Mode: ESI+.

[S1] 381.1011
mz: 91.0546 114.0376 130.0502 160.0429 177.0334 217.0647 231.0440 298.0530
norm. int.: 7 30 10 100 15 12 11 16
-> Small ions: 130.0502 C5H8NO3+, 91.0546 C7H7+. No formula scored well. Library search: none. Eluted at 4.9 min.

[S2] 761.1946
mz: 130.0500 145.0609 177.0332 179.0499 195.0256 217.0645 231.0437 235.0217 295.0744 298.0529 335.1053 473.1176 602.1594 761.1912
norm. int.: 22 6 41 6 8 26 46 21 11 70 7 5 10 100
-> Small ions: 145.0609 C5H9N2O3+, 130.0500 C5H8NO3+. No formula scored well. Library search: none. Eluted at 4.9 min.

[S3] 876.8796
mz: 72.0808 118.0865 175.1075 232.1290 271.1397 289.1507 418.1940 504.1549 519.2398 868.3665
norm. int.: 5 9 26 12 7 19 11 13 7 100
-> Small ions: 118.0865 C5H12NO2+, 72.0808 C4H10N+. No formula scored well. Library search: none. Eluted at 5.7 min.

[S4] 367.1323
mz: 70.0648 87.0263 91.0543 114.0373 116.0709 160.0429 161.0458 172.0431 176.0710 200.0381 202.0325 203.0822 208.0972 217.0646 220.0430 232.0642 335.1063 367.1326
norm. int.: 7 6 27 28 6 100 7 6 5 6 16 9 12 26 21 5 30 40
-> [M+H]+ of C17H22N2O5S, probably COC(=O)C(NC(=O)Cc1ccccc1)C1NC(C(=O)O)C(C)(C)S1. Class: Carboxylic acids and derivatives. Eluted at 6.0 min.
Peaks: 70.0648: C4H8N+ | 87.0263: C4H7S+ | 91.0543: C7H7+ benzyl/tropylium | 114.0373: C5H8NS+ | 116.0709: C5H10NO2+ | 160.0429: C6H10NO2S+ | 172.0431: C7H10NO2S+ | 176.0710: C10H10NO2+ | 200.0381: C8H10NO3S+ | 202.0325: C11H8NOS+ | 203.0822: C11H11N2O2+ | 208.0972: C11H14NO3+ | 220.0430: C11H10NO2S+ | 232.0642: C9H14NO4S+ | 335.1063: C16H19N2O4S+ (loss of CH4O) | 367.1326: C17H23N2O5S+ (precursor)
Ranked candidates for C17H22N2O5S [M+H]+: COC(=O)C(NC(=O)Cc1ccccc1)C1NC(C(=O)O)C(C)(C)S1 (0.70) | something else (0.30)

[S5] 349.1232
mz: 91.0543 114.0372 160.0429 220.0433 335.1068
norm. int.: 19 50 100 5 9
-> [M+H]+ of C17H20N2O4S; a weak lead is CC1(C)SC2C(NC(=O)CCc3ccccc3)C(=O)N2C1C(=O)O or something close to it. Class: Peptidomimetics. Eluted at 6.4 min.
Peaks: 91.0543: C7H7+ | 114.0372: C5H8NS+ | 160.0429: C6H10NO2S+ | 220.0433: C11H10NO2S+ | 335.1068: C16H19N2O4S+ (loss of CH2)

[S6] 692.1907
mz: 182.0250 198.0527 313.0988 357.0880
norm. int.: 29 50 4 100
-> Best ion formula, uncertain: C32H36N4NaO8S2+. The selected precursor is its M+1 isotope peak. Eluted at 6.8 min.

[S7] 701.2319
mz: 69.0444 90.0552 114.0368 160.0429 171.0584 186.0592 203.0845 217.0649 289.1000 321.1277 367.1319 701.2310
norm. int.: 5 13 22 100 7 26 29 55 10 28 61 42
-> Best ion formula, uncertain: C33H41N4O9S2+. Eluted at 9.2 min.
Peaks: 69.0444: C3H5N2+ | 90.0552: C3H8NO2+ | 114.0368: C5H8NS+ | 160.0429: C6H10NO2S+ | 171.0584: C7H11N2OS+ | 186.0592: C8H12NO2S+ | 203.0845: C8H15N2O2S+ | 701.2310: C33H41N4O9S2+ (precursor)

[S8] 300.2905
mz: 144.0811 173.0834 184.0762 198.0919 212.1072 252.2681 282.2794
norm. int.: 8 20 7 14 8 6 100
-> A weak lead: SPB 18:1;O2, C18H37NO2, [M+H]+. Eluted at 10.9 min.
Peaks: 252.2681: C17H34N+ (loss of CH4O2) | 282.2794: C18H36NO+ (loss of H2O)

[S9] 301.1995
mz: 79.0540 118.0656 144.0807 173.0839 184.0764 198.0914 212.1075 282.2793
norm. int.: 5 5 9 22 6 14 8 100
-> Composition C19H26NO2+; not identified further. The selected precursor is its M+1 isotope peak. Eluted at 10.9 min.

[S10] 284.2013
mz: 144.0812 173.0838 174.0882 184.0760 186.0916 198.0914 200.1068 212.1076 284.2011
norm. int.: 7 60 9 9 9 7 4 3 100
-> Tentatively 3-methyl-2-[(E)-non-2-enyl]-1H-quinolin-4-one, CCCCCCC=CCc1[nH]c2ccccc2c(=O)c1C (C19H25NO, [M+H]+). Class: Quinolines and derivatives. Eluted at 11.0 min.
Peaks: 144.0812: C10H10N+ | 173.0838: C11H11NO+• | 186.0916: C12H12NO+ (loss of C7H14) | 198.0914: C13H12NO+ (loss of C6H14) | 200.1068: C13H14NO+ (loss of C6H12) | 212.1076: C14H14NO+ (loss of C5H12) | 284.2011: C19H26NO+ (precursor)
Ranked candidates for C19H25NO [M+H]+: 3-methyl-2-[(E)-non-2-enyl]-1H-quinolin-4-one, CCCCCCC=CCc1[nH]c2ccccc2c(=O)c1C (0.62) | 2-methyl-3-[(Z)-non-2-enyl]-1H-quinolin-4-one, CCCCCCC=CCc1c(C)[nH]c2ccccc2c1=O (0.06) | something else (0.32)

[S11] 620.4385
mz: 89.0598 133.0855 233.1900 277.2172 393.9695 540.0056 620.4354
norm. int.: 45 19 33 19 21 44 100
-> Best ion formula, uncertain: C32H62NO10+. Eluted at 12.0 min.
Peaks: 89.0598: C4H9O2+ | 133.0855: C6H13O3+ | 233.1900: C16H25O+ | 277.2172: C18H29O2+ | 620.4354: C32H62NO10+ (precursor)
Ranked candidates for C32H58O10 [M+NH4]+: Igepal CA, CC(C)(C)CC(C)(C)c1ccc(OCCOCCOCCOCCOCCOCCOCCOCCOCCO)cc1 (0.30) | CCCCCCCCc1ccc(OCCOCCOCCOCCOCCOCCOCCOCCOCCO)cc1 (0.11) | something else (0.59)

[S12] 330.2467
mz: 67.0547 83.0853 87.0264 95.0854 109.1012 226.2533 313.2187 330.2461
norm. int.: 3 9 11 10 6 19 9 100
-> Best ion formula, uncertain: C18H36NO2S+. Eluted at 12.6 min.
Peaks: 67.0547: C5H7+ | 83.0853: C6H11+ | 87.0264: C4H7S+ | 95.0854: C7H11+ | 109.1012: C8H13+ | 226.2533: C15H32N+ | 313.2187: C18H33O2S+ (loss of NH3) | 330.2461: C18H36NO2S+ (precursor)

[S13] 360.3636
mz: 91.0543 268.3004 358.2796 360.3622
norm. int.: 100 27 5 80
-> [M]+ of C25H46N; a weak lead is Cetalkonium, CCCCCCCCCCCCCCCC[N+](C)(C)Cc1ccccc1 or something close to it. Class: Benzene and substituted derivatives. Eluted at 14.1 min.
Peaks: 91.0543: C7H7+ | 268.3004: C18H38N+ (loss of C7H8) | 360.3622: C25H46N+ (precursor)
Ranked candidates: Cetalkonium, CCCCCCCCCCCCCCCC[N+](C)(C)Cc1ccccc1 as [M]+ (0.58) | N-benzyl-16-methylheptadecan-1-amine, CC(C)CCCCCCCCCCCCCCCNCc1ccccc1 as [M+H]+ (0.06) | something else (0.36)

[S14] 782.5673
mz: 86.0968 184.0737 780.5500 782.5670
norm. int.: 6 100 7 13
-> Best ion formula, uncertain: C42H82NNaO8P+. Class: Glycerophospholipids. Eluted at 15.8 min.
Peaks: 86.0968: C5H12N+ | 782.5670: C42H82NNaO8P+ (precursor)

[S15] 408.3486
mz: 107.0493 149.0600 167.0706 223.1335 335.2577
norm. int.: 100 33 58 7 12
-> [M+NH4]+ of C25H42O3; probably Octyl-3,5-di-tert-butyl-4-hydroxyhydrocinnamate, CCCCCCCCOC(=O)CCc1cc(C(C)(C)C)c(O)c(C(C)(C)C)c1 or a near isomer. Eluted at 17.5 min.
Peaks: 107.0493: C7H7O+ | 149.0600: C9H9O2+ | 167.0706: C9H11O3+ | 223.1335: C13H19O3+ | 335.2577: C21H35O3+ (loss of C4H11N)
Ranked candidates for C25H42O3 [M+NH4]+: Octyl-3,5-di-tert-butyl-4-hydroxyhydrocinnamate, CCCCCCCCOC(=O)CCc1cc(C(C)(C)C)c(O)c(C(C)(C)C)c1 (0.40) | 2-ethylhexyl 3-(3,5-ditert-butyl-4-hydroxyphenyl)propanoate, CCCCC(CC)COC(=O)CCc1cc(C(C)(C)C)c(O)c(C(C)(C)C)c1 (0.09) | CC(C)CCCCCOC(=O)CCc1cc(C(C)(C)C)c(O)c(C(C)(C)C)c1 (0.03) | something else (0.48)

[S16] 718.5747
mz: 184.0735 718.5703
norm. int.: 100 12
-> Ion C40H81NO7P+, likely [M+H]+ of C40H80NO7P; structure open. Class: Glycerophospholipids. Eluted at 18.6 min.

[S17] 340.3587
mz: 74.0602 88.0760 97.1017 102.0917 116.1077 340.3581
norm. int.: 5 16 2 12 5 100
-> [M+H]+ of C22H45NO; a weak lead is Docosanamide, CCCCCCCCCCCCCCCCCCCCCC(N)=O or something close to it. Class: Fatty Acyls. Eluted at 19.0 min.
Peaks: 74.0602: C3H8NO+ | 88.0760: C4H10NO+ | 97.1017: C7H13+ | 102.0917: C5H12NO+ | 116.1077: C6H14NO+ | 340.3581: C22H46NO+ (precursor)
Ranked candidates for C22H45NO [M+H]+: Docosanamide, CCCCCCCCCCCCCCCCCCCCCC(N)=O (0.69) | amylamine-C17:0, CCCCCCCCCCCCCCCCC(=O)NCCCCC (0.03) | something else (0.28)

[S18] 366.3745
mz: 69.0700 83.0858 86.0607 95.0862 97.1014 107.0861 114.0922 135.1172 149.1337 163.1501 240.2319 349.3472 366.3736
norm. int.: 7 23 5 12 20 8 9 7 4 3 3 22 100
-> Ion C24H48NO+, likely [M+H]+ of C24H47NO; structure open. Eluted at 19.0 min.
Peaks: 69.0700: C5H9+ | 83.0858: C6H11+ | 86.0607: C4H8NO+ | 95.0862: C7H11+ | 97.1014: C7H13+ | 107.0861: C8H11+ | 114.0922: C6H12NO+ | 135.1172: C10H15+ | 240.2319: C15H30NO+ | 349.3472: C24H45O+ (loss of NH3) | 366.3736: C24H48NO+ (precursor)

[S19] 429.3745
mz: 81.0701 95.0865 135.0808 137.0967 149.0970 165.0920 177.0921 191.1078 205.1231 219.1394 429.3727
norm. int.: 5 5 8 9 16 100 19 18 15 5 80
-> Composition C29H49O2+; not identified further. This scan alone may not settle the call. Eluted at 19.4 min.
Peaks: 81.0701: C6H9+ | 95.0865: C7H11+ | 135.0808: C9H11O+ | 137.0967: C9H13O+ | 149.0970: C10H13O+ | 165.0920: C10H13O2+ | 177.0921: C11H13O2+ | 191.1078: C12H15O2+ | 205.1231: C13H17O2+ | 429.3727: C29H49O2+ (precursor)

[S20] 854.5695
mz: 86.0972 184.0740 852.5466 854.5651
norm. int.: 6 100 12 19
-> Ion C50H81NO8P+, likely [M+H]+ of C50H80NO8P; structure open. Class: Glycerophospholipids. Eluted at 19.7 min.
Peaks: 86.0972: C5H12N+ | 854.5651: C50H81NO8P+ (precursor)

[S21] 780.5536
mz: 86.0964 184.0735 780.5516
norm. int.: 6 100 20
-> Ion C44H79NO8P+, likely [M+H]+ of C44H78NO8P; structure open. Class: Glycerophospholipids. Eluted at 21.0 min.
Peaks: 86.0964: C5H12N+ | 780.5516: C44H79NO8P+ (precursor)

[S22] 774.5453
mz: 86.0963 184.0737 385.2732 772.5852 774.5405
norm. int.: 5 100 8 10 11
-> Best ion formula, uncertain: C45H77NO7P+. Class: Glycerophospholipids. Eluted at 21.5 min.
Peaks: 86.0963: C5H12N+ | 385.2732: C25H37O3+ | 774.5405: C45H77NO7P+ (precursor)

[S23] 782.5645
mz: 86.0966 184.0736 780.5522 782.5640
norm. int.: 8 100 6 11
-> Best ion formula, uncertain: C42H82NNaO8P+. This ion alone may not settle the call. Eluted at 22.3 min.
Peaks: 86.0966: C5H12N+ | 782.5640: C42H82NNaO8P+ (precursor)

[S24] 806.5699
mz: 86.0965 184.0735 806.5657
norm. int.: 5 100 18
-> Ion C46H81NO8P+, likely [M+H]+ of C46H80NO8P; structure open. Class: Glycerophospholipids. Eluted at 22.6 min.
Peaks: 86.0965: C5H12N+ | 806.5657: C46H81NO8P+ (precursor)

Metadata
Organism: Mus musculus
Acquired on: impact II
Preparation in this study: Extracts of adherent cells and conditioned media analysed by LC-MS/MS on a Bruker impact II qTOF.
Run details: treatment: exposed to B. thailandensis; dose: MOI 200; material: cells; time: 3 h post exposure; strain: RAW264.7
Data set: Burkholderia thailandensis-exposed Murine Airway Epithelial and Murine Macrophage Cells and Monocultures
